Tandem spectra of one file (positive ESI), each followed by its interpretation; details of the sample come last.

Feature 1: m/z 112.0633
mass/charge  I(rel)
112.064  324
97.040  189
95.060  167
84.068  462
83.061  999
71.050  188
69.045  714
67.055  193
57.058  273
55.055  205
Losses from the precursor: CO to 84.068. Fragments with one fitting formula: 83.061 C4H7N2+, 69.045 C3H5N2+, 55.055 C4H7+. RT 29 s.

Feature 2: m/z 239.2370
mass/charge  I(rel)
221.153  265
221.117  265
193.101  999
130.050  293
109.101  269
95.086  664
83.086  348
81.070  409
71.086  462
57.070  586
Composition C16H31O+; not identified further. RT 29 s.

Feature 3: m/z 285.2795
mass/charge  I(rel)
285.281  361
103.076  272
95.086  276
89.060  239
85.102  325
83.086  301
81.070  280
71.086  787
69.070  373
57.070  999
Likely stearic acid, CCCCCCCCCCCCCCCCCC(=O)O or a close isomer (C18H36O2, [M+H]+). Class: Fatty Acyls. RT 32 s.
Ranked candidates for C18H36O2 [M+H]+: stearic acid, CCCCCCCCCCCCCCCCCC(=O)O: 0.28; ethyl hexadecanoate, CCCCCCCCCCCCCCCC(=O)OCC: 0.06; not listed: 0.66

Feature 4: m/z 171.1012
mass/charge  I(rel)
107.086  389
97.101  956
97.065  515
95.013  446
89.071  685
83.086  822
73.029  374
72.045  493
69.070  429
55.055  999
Composition C9H15O3+; not identified further. RT 32 s.
Ranked candidates: Azelaic acid, O=C(O)CCCCCCCC(=O)O as [M+H-H2O]+: 0.23; 3-pentan-3-yloxolane-2,5-dione, CCC(CC)C1CC(=O)OC1=O as [M+H]+: 0.04; not listed: 0.73

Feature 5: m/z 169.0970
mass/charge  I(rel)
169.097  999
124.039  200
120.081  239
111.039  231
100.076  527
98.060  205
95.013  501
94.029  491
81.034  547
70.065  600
Likely formula C8H12N2O2 ([M+H]+, ion C8H13N2O2+). RT 33 s.
Ranked candidates for C8H12N2O2 [M+H]+: N-(3-aminopropyl)furan-2-carboxamide, NCCCNC(=O)c1ccco1: 0.44; Cyclo(-Ala-Pro), CC1N=C(O)C2CCCN2C1=O: 0.15; not listed: 0.41

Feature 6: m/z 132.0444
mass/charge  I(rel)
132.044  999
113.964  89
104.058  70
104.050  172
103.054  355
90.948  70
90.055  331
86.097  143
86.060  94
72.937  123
Ion formula probably C8H6NO+. May be an in-source fragment. RT 33 s.

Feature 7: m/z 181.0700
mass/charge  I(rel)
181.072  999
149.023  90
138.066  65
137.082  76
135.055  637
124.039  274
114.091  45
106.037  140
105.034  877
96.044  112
Ion formula probably C7H9N4O2+. RT 34 s.

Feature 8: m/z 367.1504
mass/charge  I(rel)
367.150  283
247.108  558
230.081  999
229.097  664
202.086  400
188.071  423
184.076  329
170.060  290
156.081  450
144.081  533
Ranked ion formulas (unconfirmed): C17H23N2O7+ 0.86. If right, neutral C17H22N2O7, [M+H]+. Fragments with one fitting formula: 156.081 C11H10N+, 144.081 C10H10N+. RT 35 s.

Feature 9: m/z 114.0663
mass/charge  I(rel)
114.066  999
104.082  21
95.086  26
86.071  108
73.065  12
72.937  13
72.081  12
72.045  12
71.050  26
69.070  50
Composition C4H8N3O+; not identified further. This scan alone may not settle the call. RT 35 s.

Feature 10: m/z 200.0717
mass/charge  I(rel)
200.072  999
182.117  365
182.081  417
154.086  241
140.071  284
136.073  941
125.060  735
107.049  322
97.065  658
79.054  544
Composition C7H15NNaO2S+; not identified further. This ion alone may not settle the call. RT 36 s.

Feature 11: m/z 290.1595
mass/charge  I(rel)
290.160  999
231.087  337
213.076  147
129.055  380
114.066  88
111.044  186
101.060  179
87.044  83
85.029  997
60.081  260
Tentatively the lipid CAR 6:1;O2 (C13H23NO6, [M+H]+). RT 36 s.

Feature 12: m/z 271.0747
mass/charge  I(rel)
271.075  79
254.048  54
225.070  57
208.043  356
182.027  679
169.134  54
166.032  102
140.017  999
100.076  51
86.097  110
Likely 3-(Cystein-S-yl)paracetamol, CC(=O)Nc1ccc(O)c(SCC(N)C(=O)O)c1 (C11H14N2O4S, [M+H]+). Class: Carboxylic acids and derivatives. RT 36 s.
Ranked candidates for C11H14N2O4S [M+H]+: 3-(Cystein-S-yl)paracetamol, CC(=O)Nc1ccc(O)c(SCC(N)C(=O)O)c1: 0.75; not listed: 0.25

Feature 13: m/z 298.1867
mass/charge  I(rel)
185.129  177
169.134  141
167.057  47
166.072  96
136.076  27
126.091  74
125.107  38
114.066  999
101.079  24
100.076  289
No annotation. RT 37 s.

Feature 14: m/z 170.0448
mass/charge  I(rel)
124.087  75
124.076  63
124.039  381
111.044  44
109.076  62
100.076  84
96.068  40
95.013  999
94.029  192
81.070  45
Likely N-(2-furoyl)glycine, O=C(O)CNC(=O)c1ccco1 (C7H7NO4, [M+H]+). Class: Carboxylic acids and derivatives. RT 37 s.
Ranked candidates for C7H7NO4 [M+H]+: N-(2-furoyl)glycine, O=C(O)CNC(=O)c1ccco1: 0.78; not listed: 0.22

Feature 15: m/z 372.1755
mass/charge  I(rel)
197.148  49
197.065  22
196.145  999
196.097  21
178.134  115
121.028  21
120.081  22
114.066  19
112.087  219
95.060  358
Ranked ion formulas (unconfirmed): C16H26N3O7+ 0.26. Losses from the precursor: C6H8O6 to 196.145. Fragments with one fitting formula: 95.060 C5H7N2+. RT 38 s.

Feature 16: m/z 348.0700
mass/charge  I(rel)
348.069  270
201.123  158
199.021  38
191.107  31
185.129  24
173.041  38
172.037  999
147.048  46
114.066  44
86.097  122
Likely formula C14H15NO8 ([M+Na]+, ion C14H15NNaO8+). Class: Organooxygen compounds. RT 39 s.
Ranked candidates for C14H15NO8 [M+Na]+: Dihyroxy-1H-indole glucuronide I, O=C(O)C1OC(Oc2cc3[nH]ccc3cc2O)C(O)C(O)C1O: 0.08; O=C1Nc2ccccc2C1OC1OC(C(=O)O)C(O)C(O)C1O (in silico): 0.05; not listed: 0.87

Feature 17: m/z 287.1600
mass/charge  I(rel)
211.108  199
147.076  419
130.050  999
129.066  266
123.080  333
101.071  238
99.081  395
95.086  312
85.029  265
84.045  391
Likely formula C13H22N2O5 ([M+H]+, ion C13H23N2O5+). Class: Carboxylic acids and derivatives. RT 39 s.

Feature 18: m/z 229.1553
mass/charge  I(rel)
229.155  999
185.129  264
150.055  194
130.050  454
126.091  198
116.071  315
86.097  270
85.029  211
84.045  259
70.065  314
Likely formula C11H20N2O3 ([M+H]+, ion C11H21N2O3+). Class: Carboxylic acids and derivatives. This scan alone may not settle the call. RT 39 s.

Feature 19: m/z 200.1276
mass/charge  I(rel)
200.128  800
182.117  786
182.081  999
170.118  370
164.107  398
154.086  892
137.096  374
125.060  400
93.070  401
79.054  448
Composition C10H18NO3+; not identified further. RT 40 s.

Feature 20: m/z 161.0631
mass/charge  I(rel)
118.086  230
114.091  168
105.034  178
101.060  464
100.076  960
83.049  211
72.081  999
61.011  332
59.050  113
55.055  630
Composition C7H13O2S+; not identified further. This ion alone may not settle the call. Much of the strong signal is not assigned to this ion. RT 40 s.

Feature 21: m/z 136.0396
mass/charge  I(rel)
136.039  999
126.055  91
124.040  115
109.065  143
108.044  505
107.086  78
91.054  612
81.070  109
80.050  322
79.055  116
Composition C7H6NO2+; not identified further. RT 41 s.

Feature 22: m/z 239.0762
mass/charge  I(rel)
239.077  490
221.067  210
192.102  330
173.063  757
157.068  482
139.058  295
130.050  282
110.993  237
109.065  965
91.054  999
Losses from the precursor: H2O to 221.067. Fragments with one fitting formula: 130.050 C5H8NO3+. RT 42 s.

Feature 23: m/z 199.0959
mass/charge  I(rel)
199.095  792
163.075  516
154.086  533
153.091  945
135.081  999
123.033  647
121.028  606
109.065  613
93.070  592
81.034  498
Likely formula C10H14O4 ([M+H]+, ion C10H15O4+). RT 42 s.

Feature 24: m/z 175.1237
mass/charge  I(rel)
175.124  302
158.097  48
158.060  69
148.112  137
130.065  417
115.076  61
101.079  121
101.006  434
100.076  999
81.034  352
Composition C11H15N2+; not identified further. This scan alone may not settle the call. Much of the strong signal is not assigned to this ion. RT 42 s.

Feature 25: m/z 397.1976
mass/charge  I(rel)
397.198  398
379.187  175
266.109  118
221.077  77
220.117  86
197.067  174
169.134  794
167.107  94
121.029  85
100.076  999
Ranked ion formulas (unconfirmed): C19H29N2O7+ 0.83. If right, neutral C19H28N2O7, [M+H]+. Losses from the precursor: H2O to 379.187. RT 42 s.

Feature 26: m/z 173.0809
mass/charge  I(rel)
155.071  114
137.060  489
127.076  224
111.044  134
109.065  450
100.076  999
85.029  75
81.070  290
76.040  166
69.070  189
Composition C8H13O4+; not identified further. RT 43 s.

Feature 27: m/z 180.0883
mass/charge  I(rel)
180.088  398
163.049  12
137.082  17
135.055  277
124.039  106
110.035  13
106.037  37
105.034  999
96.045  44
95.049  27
Likely formula C7H9N5O ([M+H]+, ion C7H10N5O+). RT 44 s.

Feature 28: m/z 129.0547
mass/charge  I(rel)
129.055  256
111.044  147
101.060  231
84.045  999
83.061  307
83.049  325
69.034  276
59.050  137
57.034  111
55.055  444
Likely formula C6H8O3 ([M+H]+, ion C6H9O3+). RT 44 s.

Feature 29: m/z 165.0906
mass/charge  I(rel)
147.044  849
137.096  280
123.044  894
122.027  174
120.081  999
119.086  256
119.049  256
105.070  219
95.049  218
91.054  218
Losses from the precursor: CO to 137.096, C3H6 to 123.044, CH2O2 to 119.086, C2H6O to 119.049. Fragments with one fitting formula: 120.081 C8H10N+, 119.086 C9H11+, 105.070 C8H9+. RT 44 s.

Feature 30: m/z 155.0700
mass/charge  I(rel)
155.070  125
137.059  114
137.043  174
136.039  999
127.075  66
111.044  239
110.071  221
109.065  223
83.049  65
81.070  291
Ion formula probably C8H11O3+. May be an in-source fragment. RT 45 s.

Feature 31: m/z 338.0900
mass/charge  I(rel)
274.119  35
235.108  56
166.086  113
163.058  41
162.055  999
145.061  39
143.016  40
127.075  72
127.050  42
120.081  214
Ion formula probably C15H16NO8+. RT 45 s.

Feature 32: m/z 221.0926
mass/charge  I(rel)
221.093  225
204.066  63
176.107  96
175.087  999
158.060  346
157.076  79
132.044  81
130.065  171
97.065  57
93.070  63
[M+H]+ of C11H12N2O3; best candidate, uncertain: Oxindolylalanine, NC(CC1C(=O)Nc2ccccc21)C(=O)O. RT 46 s.
Ranked candidates for C11H12N2O3 [M+H]+: Oxindolylalanine, NC(CC1C(=O)Nc2ccccc21)C(=O)O: 0.60; O=C(O)C1CC2c3ccccc3NOC2N1: 0.04; 2-(3-amino-2-oxo-3,4-dihydro-1H-quinolin-4-yl)acetic acid, NC1C(=O)Nc2ccccc2C1CC(=O)O: 0.04; O=C(O)C1CC2(O)c3ccccc3NC2N1: 0.03; not listed: 0.29

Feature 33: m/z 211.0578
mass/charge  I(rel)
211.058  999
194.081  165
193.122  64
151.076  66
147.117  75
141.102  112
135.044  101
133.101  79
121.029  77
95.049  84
Unknown. RT 47 s.

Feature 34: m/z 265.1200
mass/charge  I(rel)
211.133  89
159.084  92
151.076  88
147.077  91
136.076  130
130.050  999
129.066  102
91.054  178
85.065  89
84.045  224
[M+H]+ of C13H16N2O4; best candidate, uncertain: Phenylacetylglutamine, NC(=O)CCC(NC(=O)Cc1ccccc1)C(=O)O. This scan alone may not settle the call. RT 47 s.
Ranked candidates for C13H16N2O4 [M+H]+: Phenylacetylglutamine, NC(=O)CCC(NC(=O)Cc1ccccc1)C(=O)O: 0.59; not listed: 0.41

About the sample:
Species: Homo sapiens
Instrument: Q Exactive
Study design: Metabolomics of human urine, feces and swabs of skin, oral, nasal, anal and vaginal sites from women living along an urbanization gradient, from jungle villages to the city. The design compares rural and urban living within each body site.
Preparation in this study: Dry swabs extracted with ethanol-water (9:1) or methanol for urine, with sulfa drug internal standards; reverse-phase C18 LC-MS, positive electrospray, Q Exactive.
Method: C18 positive ESI, Q Exactive
Extract: methanol
Material: urine
Clinical group: healthy
Title: Amerindians UrbanizationGradient
